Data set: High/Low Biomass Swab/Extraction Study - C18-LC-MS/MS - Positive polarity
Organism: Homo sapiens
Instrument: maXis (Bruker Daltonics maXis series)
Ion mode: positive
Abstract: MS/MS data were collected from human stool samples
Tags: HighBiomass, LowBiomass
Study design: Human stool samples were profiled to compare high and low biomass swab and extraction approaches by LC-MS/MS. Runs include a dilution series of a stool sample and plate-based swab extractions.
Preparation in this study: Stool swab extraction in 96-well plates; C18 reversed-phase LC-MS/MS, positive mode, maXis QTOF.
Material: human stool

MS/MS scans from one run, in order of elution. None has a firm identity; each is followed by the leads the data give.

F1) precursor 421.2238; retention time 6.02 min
{[114.0887, 48] [133.0845, 74] [137.0965, 44][C9H13O+] [139.0753, 60][C8H11O2+] [156.0798, 50] [209.0582, 71] [209.1537, 51][C13H21O2+] [226.9291, 56] [255.1576, 45][C12H24NaO4+ (loss of C6H14O3S)] [259.1268, 51] [320.2889, 76] [327.6964, 44] [341.2668, 999][C18H38NaO4+ (loss of SO3)] [342.2688, 300] [353.2046, 50] [401.1631, 53] [407.3336, 74] [412.2315, 47] [419.0858, 48] [419.1858, 58] [419.4562, 47] [421.2185, 118][precursor]}
Result: C18H38NaO7S+; most likely C18H38O7S as [M+Na]+. No structure assigned. This scan alone may not settle the call. Confidence 0.92.
Possible structures for C18H38O7S [M+Na]+ (probability): 2-[2-(2-dodecoxyethoxy)ethoxy]ethyl hydrogen sulfate, CCCCCCCCCCCCOCCOCCOCCOS(=O)(=O)O: 41%; other: 59%

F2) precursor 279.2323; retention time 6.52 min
{[81.0718, 87] [83.0866, 121][C6H11+ (loss of C12H20O2)] [93.0698, 112][C7H9+ (loss of C11H22O2)] [95.0854, 171][C7H11+ (loss of C11H20O2)] [97.0665, 104] [97.1022, 120][C7H13+ (loss of C11H18O2)] [107.0862, 195][C8H11+ (loss of C10H20O2)] [121.1002, 107][C9H13+ (loss of C9H18O2)] [133.1047, 103] [135.1169, 215][C10H15+ (loss of C8H16O2)] [149.0246, 473] [150.0285, 184] [153.1282, 486][C10H17O+ (loss of C8H14O)] [163.1106, 91][C11H15O+ (loss of C7H16O)] [163.1467, 92] [169.1237, 89][C10H17O2+ (loss of C8H14)] [209.1555, 91][C13H21O2+ (loss of C5H10)] [233.2252, 147][C17H29+ (loss of CH2O2)] [245.2281, 188] [251.2367, 164][C17H31O+ (loss of CO)] [261.2234, 148][C18H29O+ (loss of H2O)] [279.2329, 999][precursor]}
Result: Composition C18H31O2+; not identified further. Confidence 1.00.

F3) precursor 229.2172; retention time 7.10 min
{[83.0473, 20] [83.0869, 33][C6H11+ (loss of C8H18O2)] [85.1017, 48][C6H13+ (loss of C8H16O2)] [89.0601, 115] [90.0621, 18] [95.0859, 21][C7H11+ (loss of C7H18O2)] [97.0652, 17][C6H9O+ (loss of C8H20O)] [97.1003, 34][C7H13+ (loss of C7H16O2)] [101.0599, 38][C5H9O2+ (loss of C9H20)] [102.0620, 26] [103.0763, 96][C5H11O2+ (loss of C9H18)] [111.0797, 26][C7H11O+ (loss of C7H18O)] [117.0905, 31][C6H13O2+ (loss of C8H16)] [125.0963, 14][C8H13O+ (loss of C6H16O)] [131.1075, 28][C7H15O2+ (loss of C7H14)] [135.1179, 11] [139.1160, 13] [145.1234, 37][C8H17O2+ (loss of C6H12)] [164.1530, 17] [191.1778, 18] [212.1260, 12] [229.2171, 999][precursor]}
Result: Probably FA 14:0, C14H28O2, as [M+H]+. Confidence 0.75.

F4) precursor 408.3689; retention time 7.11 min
{[85.1021, 46][C6H13+] [89.0603, 112] [99.1173, 67][C7H15+] [107.0756, 49] [111.1183, 46][C8H15+] [126.1413, 44] [127.0832, 44] [133.0865, 108] [141.1616, 81] [152.1474, 39] [155.1045, 44] [195.1245, 351][C8H19O5+] [197.2275, 40][C14H29+] [201.1353, 40] [209.0935, 42] [227.1090, 44] [337.6907, 42] [376.3179, 64] [391.3428, 999][C22H47O5+ (loss of NH3)] [392.3469, 299] [393.3508, 192] [408.3685, 134][precursor]}
Result: [M+NH4]+ of C22H46O5; a weak lead is 2-[2-[2-(2-tetradecoxyethoxy)ethoxy]ethoxy]ethanol, CCCCCCCCCCCCCCOCCOCCOCCOCCO or something close to it. Confidence 0.57.
Possible structures for C22H46O5 [M+NH4]+ (probability): 2-[2-[2-(2-tetradecoxyethoxy)ethoxy]ethoxy]ethanol, CCCCCCCCCCCCCCOCCOCCOCCOCCO: 57%; other: 43%

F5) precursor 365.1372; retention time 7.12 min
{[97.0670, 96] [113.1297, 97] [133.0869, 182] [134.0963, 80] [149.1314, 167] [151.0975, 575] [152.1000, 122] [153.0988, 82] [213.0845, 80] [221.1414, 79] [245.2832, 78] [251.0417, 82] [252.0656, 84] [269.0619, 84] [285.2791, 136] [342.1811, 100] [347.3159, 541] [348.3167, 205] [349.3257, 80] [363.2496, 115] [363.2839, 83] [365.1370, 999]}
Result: Best ion formula, uncertain: C20H22NaO5+. This ion alone may not settle the call.

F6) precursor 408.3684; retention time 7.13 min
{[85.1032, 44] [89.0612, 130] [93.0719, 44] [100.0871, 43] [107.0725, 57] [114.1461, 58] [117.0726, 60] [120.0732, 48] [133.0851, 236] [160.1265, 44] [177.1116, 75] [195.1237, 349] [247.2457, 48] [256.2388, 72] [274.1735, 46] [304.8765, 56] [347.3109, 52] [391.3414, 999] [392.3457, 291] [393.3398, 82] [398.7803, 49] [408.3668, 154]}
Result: Losses from the precursor: NH3 to 391.3414. Low-mass fragments fit 89.0612 C4H9O2+. No confident formula. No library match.

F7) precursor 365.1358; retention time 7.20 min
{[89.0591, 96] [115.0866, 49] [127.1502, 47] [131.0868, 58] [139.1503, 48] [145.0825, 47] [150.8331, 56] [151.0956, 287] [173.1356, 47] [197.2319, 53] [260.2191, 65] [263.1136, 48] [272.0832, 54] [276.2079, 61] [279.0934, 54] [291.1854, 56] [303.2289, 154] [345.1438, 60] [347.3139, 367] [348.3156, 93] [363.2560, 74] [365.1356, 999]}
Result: Best ion formula, uncertain: C20H22NaO5+. This ion alone may not settle the call.

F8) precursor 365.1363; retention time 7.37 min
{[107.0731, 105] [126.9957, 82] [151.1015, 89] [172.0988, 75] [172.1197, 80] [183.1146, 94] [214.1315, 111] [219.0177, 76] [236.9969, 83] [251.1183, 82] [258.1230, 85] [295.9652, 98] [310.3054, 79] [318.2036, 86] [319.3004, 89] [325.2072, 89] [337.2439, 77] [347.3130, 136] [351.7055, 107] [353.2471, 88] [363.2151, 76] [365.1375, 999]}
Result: Composition C20H22NaO5+; not identified further. This ion alone may not settle the call.

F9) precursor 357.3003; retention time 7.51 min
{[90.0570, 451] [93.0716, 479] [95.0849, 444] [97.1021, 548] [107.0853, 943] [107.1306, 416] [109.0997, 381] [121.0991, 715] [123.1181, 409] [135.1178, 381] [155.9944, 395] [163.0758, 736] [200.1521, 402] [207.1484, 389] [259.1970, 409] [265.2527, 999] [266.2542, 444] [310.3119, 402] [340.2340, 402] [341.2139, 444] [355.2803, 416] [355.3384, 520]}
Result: Composition C21H41O4+; not identified further. Much of the strong signal is not assigned to this ion.

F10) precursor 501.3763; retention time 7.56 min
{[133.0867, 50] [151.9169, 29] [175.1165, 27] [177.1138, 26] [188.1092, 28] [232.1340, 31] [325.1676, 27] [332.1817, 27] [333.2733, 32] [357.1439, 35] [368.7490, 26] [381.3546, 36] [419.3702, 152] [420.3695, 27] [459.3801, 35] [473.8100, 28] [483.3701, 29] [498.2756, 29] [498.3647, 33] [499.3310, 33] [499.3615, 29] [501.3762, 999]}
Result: Composition C26H54NaO7+; not identified further. This ion alone may not settle the call.

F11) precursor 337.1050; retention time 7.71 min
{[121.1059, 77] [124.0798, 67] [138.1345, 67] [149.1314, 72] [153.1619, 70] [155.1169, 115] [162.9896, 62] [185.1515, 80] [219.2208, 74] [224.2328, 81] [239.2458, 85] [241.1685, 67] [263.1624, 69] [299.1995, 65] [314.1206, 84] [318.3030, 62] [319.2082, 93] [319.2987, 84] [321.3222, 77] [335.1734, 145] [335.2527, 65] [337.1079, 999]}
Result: Best ion formula, uncertain: C18H18NaO5+. This ion alone may not settle the call.

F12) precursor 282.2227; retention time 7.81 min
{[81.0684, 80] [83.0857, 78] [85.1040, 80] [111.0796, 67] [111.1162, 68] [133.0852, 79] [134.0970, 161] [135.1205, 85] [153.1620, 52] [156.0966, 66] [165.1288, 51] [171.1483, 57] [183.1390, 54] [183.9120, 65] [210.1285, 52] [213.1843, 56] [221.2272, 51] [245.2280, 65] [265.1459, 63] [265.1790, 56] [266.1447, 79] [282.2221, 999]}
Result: Low-mass fragments fit 134.0970 C9H12N+, 111.1162 C8H15+, 83.0857 C6H11+. No confident formula. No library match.

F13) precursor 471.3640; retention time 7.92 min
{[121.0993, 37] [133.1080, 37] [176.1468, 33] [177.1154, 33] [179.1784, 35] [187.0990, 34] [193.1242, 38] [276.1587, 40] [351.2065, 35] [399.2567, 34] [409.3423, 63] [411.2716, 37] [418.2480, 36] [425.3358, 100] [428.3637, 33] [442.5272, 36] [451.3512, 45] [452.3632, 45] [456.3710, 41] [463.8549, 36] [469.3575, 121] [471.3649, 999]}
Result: No confident formula. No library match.

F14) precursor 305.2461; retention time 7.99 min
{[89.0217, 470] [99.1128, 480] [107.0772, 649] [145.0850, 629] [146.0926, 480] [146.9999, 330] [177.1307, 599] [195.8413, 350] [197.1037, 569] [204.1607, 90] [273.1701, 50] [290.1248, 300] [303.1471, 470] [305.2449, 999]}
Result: Best ion formula, uncertain: C18H34NaO2+. This ion alone may not settle the call. Much of the strong signal is not assigned to this ion.

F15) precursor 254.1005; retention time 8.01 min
{[87.0421, 110] [105.0522, 115] [147.1229, 73] [153.9330, 82] [163.0745, 73] [164.1184, 70] [172.0976, 999][C8H14NO3+ (loss of C2H3NaO2)] [173.0991, 92] [173.8874, 64] [178.1340, 77] [186.1131, 68][C9H16NO3+ (loss of CHNaO2)] [187.1452, 117] [194.0785, 139][C8H13NNaO3+ (loss of C2H4O2)] [195.0047, 29] [211.1367, 59] [237.1039, 105] [237.1652, 62] [238.1061, 53] [239.1472, 81] [252.1338, 93] [254.1006, 806][precursor]}
Result: C10H17NNaO5+; most likely C10H17NO5 as [M+Na]+. No structure assigned. This scan alone may not settle the call. Confidence 0.84.
Possible structures for C10H17NO5 [M+Na]+ (probability): 2-[acetyl(2-acetyloxyethyl)amino]ethyl acetate, CC(=O)OCCN(CCOC(C)=O)C(C)=O: 34%; (2-acetamido-3-acetyloxybutyl) acetate, CC(=O)NC(COC(C)=O)C(C)OC(C)=O: 3%; other: 63%

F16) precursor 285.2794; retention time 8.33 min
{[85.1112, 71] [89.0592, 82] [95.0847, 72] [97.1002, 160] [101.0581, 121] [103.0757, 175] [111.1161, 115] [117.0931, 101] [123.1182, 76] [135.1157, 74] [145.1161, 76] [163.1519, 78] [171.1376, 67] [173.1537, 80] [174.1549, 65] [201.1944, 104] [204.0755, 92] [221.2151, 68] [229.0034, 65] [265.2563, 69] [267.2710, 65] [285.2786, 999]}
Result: Composition C18H37O2+; not identified further.

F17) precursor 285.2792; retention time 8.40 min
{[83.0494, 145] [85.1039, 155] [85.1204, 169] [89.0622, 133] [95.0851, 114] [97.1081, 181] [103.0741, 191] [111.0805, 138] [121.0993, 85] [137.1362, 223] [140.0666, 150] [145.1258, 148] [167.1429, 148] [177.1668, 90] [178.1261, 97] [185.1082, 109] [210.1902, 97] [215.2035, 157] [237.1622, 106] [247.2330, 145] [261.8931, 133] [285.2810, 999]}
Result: Best ion formula, uncertain: C18H37O2+. This scan alone may not settle the call.

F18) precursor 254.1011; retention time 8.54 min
{[87.0455, 106][C4H7O2+ (loss of C6H10NNaO3)] [101.0961, 76][C6H13O+ (loss of C4H4NNaO4)] [112.0760, 41][C6H10NO+ (loss of C4H7NaO4)] [118.0340, 60] [127.1459, 76] [132.0824, 78][C9H10N+ (loss of CH7NaO5)] [134.9032, 45] [137.0547, 55] [140.0408, 72] [168.0824, 68] [172.0970, 822][C8H14NO3+ (loss of C2H3NaO2)] [173.1001, 137] [175.0903, 57] [186.1104, 85] [193.1878, 47] [194.0767, 74] [205.8916, 66] [210.2479, 71] [231.8585, 46] [239.1279, 60] [239.1455, 73] [254.1003, 999][precursor]}
Result: Best ion formula, uncertain: C10H17NNaO5+. Confidence 0.57.
Possible structures for C10H17NO5 [M+Na]+ (probability): 2-[acetyl(2-acetyloxyethyl)amino]ethyl acetate, CC(=O)OCCN(CCOC(C)=O)C(C)=O: 45%; other: 55%

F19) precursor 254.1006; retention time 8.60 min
{[86.0585, 58] [87.0424, 151] [126.0921, 77][C7H12NO+ (loss of C3H5NaO4)] [130.0883, 50] [141.9814, 67] [150.0724, 58] [151.0971, 44][C6H15O4+ (loss of C4H2NNaO)] [172.0980, 904][C8H14NO3+ (loss of C2H3NaO2)] [173.1028, 66] [173.1305, 49] [175.1060, 47] [186.1158, 45] [187.0935, 88][C7H16NaO4+ (loss of C3HNO)] [194.0779, 58][C8H13NNaO3+ (loss of C2H4O2)] [233.9399, 65] [236.1345, 32] [254.1016, 999][precursor]}
Result: Tentatively 2-[acetyl(2-acetyloxyethyl)amino]ethyl acetate, CC(=O)OCCN(CCOC(C)=O)C(C)=O (C10H17NO5, [M+Na]+). This scan alone may not settle the call. Confidence 0.54.
Possible structures for C10H17NO5 [M+Na]+ (probability): 2-[acetyl(2-acetyloxyethyl)amino]ethyl acetate, CC(=O)OCCN(CCOC(C)=O)C(C)=O: 54%; other: 46%

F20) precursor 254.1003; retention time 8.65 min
{[83.0892, 51] [86.0769, 47] [86.1027, 50] [87.0442, 91][C4H7O2+ (loss of C6H10NNaO3)] [132.0777, 45][C7H11NNa+ (loss of C3H6O5)] [159.8144, 57] [163.0771, 62] [170.0936, 50] [172.0972, 890][C8H14NO3+ (loss of C2H3NaO2)] [173.0981, 138] [174.0959, 46] [181.8092, 40] [186.1129, 79][C9H16NO3+ (loss of CHNaO2)] [187.1151, 37] [194.0834, 156] [197.1148, 37] [214.1051, 41] [226.0762, 48] [237.2018, 37] [239.1440, 51] [252.2346, 41] [254.1000, 999][precursor]}
Result: Tentatively 2-[acetyl(2-acetyloxyethyl)amino]ethyl acetate, CC(=O)OCCN(CCOC(C)=O)C(C)=O (C10H17NO5, [M+Na]+). This scan alone may not settle the call. Confidence 0.55.
Possible structures for C10H17NO5 [M+Na]+ (probability): 2-[acetyl(2-acetyloxyethyl)amino]ethyl acetate, CC(=O)OCCN(CCOC(C)=O)C(C)=O: 55%; other: 45%

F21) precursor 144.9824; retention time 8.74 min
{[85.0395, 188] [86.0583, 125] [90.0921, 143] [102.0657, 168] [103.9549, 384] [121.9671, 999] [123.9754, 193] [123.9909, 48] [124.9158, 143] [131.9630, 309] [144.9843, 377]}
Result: Probably not a sample metabolite as such: iron adduct ion, FeC3H7NO2+. Confidence 0.95.

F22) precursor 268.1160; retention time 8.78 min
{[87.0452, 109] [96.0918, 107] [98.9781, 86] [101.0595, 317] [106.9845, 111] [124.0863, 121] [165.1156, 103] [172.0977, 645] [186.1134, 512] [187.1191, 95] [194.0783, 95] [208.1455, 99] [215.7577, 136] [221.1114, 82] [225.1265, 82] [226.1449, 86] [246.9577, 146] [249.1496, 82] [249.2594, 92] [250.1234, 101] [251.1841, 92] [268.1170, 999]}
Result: Low-mass fragments fit 87.0452 C4H7O2+. Tentative formulas, best first: C13H18NO5+, score 0.10. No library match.
